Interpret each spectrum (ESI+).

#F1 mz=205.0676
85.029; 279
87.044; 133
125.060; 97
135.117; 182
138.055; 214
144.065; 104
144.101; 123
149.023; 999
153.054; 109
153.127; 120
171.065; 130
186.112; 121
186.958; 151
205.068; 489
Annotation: Ion formula C6H14NaO6+; adduct and structure open. Another ion of the same compound would help confirm this. Some main peaks are unassigned, so the spectrum may be mixed. Eluted at 142 s.

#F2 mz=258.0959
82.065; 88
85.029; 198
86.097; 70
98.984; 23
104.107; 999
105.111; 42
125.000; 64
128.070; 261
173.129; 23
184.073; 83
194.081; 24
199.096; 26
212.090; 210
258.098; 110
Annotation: Ion formula C11H16NO6+; adduct and structure open. A better scan would help confirm this. Eluted at 142 s.

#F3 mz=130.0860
67.055; 84 = C5H7+ (loss of CH5NO2)
69.070; 30
71.050; 54 = C4H7O+ (loss of C2H5NO)
73.065; 39
84.045; 329 = C4H6NO+ (loss of C2H6O)
84.081; 999 = C5H10N+ (loss of CH2O2)
85.029; 87 = C4H5O2+ (loss of C2H7N)
85.065; 58 = C5H9O+ (loss of CH3NO)
85.084; 25
88.076; 82 = C4H10NO+ (loss of C2H2O)
88.112; 25
112.076; 40 = C6H10NO+ (loss of H2O)
113.060; 43 = C6H9O2+ (loss of NH3)
130.086; 523 = C6H12NO2+ precursor
Annotation: [M+H]+ of C6H11NO2; best candidate, uncertain: Pipecolic acid, O=C(O)C1CCCCN1. Class: Carboxylic acids and derivatives. Eluted at 141 s.
Candidates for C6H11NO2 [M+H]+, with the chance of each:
  Pipecolic acid, O=C(O)C1CCCCN1 (67%)
  none of these (33%)

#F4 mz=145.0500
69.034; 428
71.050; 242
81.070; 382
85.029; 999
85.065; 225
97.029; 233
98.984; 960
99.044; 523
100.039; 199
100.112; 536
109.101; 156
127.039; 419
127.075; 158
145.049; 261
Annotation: Losses from the precursor: CH2O2 to 99.044, C2H4O2 to 85.029, C2H2O3 to 71.050. Small ions: 127.039 C6H7O3+, 100.039 C4H6NO2+, 99.044 C5H7O2+, 97.029 C5H5O2+, 85.065 C5H9O+, 85.029 C4H5O2+, 71.050 C4H7O+, 69.034 C4H5O+. Eluted at 143 s.

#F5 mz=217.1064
69.070; 999 = C5H9+
83.050; 200 = C5H7O+
89.060; 189 = C4H9O2+
98.984; 882
101.060; 136 = C5H9O2+
111.044; 510 = C6H7O2+
111.117; 686 = C8H15+
127.015; 502
129.054; 91 = C6H9O3+ (loss of C4H8O2)
155.070; 782 = C8H11O3+ (loss of C2H6O2)
170.914; 255
173.080; 792 = C8H13O4+ (loss of C2H4O)
188.924; 171
217.105; 804 = C10H17O5+ precursor
Annotation: Ion C10H17O5+, likely [M+H]+ of C10H16O5; structure open. A better scan would help confirm this. Eluted at 144 s.
Candidates, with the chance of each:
  Lactone G (AA-DEG), O=C1CCCCC(=O)OCCOCCO1 as [M+H]+ (26%)
  bis(2-hydroxyethyl) hexanedioate, O=C(CCCCC(=O)OCCO)OCCO as [M+H-H2O]+ (8%)
  6-[2-(2-hydroxyethoxy)ethoxy]-6-oxohexanoic acid, O=C(O)CCCCC(=O)OCCOCCO as [M+H-H2O]+ (3%)
  none of these (63%)

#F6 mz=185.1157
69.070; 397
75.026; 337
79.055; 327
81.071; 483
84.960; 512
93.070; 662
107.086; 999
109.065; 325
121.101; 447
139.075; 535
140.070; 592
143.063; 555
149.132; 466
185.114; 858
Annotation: Losses from the precursor: C2H6O to 139.075, CH2O2 + H2O to 121.101. Small ions: 140.070 C7H10NO2+, 121.101 C9H13+, 109.065 C7H9O+, 107.086 C8H11+, 93.070 C7H9+, 79.055 C6H7+, 69.070 C5H9+. Eluted at 143 s.

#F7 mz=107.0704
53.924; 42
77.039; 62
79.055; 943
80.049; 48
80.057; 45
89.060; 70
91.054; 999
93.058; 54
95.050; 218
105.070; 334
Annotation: Ion formula C4H11O3+; adduct and structure open. A better scan would help confirm this. Some main peaks are unassigned, so the spectrum may be mixed. Eluted at 142 s.

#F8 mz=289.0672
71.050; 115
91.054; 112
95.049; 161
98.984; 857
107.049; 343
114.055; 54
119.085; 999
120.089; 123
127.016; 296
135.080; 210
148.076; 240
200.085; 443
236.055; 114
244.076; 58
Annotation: Best ion formula, uncertain: C8H18O9P+. A better scan would help confirm this. Some main peaks are unassigned, so the spectrum may be mixed. Eluted at 141 s.

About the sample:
Listed for the study as a whole: Bacteria, Fungi
Instrument: Q Exactive Plus
Study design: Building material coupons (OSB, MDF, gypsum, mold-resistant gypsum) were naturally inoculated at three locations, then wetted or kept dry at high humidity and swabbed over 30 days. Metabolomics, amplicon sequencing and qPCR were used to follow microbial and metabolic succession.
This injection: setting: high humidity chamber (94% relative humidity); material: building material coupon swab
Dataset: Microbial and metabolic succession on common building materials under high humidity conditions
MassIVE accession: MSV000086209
